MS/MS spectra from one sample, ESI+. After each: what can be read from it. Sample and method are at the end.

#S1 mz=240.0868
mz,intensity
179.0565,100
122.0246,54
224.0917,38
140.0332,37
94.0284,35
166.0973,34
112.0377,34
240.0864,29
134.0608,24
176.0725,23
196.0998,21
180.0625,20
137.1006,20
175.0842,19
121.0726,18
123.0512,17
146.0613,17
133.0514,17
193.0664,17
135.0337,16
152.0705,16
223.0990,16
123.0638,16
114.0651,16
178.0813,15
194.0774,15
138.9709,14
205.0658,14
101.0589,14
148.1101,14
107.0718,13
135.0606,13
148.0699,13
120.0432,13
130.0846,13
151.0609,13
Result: C11H14NO5+; most likely C11H13NO5 as [M+H]+. No structure assigned. RT 24 s.

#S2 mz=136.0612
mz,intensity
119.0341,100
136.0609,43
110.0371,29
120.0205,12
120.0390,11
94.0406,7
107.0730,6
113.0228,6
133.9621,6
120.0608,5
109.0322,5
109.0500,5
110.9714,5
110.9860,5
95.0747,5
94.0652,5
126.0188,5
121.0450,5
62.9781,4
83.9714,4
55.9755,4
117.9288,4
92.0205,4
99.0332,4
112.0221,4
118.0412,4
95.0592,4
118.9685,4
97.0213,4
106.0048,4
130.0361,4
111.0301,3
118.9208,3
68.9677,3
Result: The ion is C5H6N5+. This scan alone may not settle the call. (p = 0.98). RT 20 s.
Annotated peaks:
- 136.0609: C5H6N5+ (precursor)
- 119.0341: C5H3N4+
- 109.0500: C4H5N4+
- 94.0406: C4H4N3+

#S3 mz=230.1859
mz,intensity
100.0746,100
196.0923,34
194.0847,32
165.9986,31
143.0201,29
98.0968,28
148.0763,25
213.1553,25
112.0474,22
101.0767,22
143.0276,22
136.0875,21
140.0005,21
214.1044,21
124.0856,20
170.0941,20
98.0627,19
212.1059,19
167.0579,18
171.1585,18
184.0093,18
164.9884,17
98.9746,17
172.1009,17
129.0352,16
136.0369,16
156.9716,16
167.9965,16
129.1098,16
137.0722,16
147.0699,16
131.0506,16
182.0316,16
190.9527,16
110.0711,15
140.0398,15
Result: Low-mass fragments fit 98.0968 C6H12N+. No confident formula. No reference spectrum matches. RT 18 s.

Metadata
Sample origin: Mus musculus
Acquired on: maXis
Preparation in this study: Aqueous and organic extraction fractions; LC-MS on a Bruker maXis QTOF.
Run details: material: stool; extract: aqueous
Dataset: Mouse dataset
Repository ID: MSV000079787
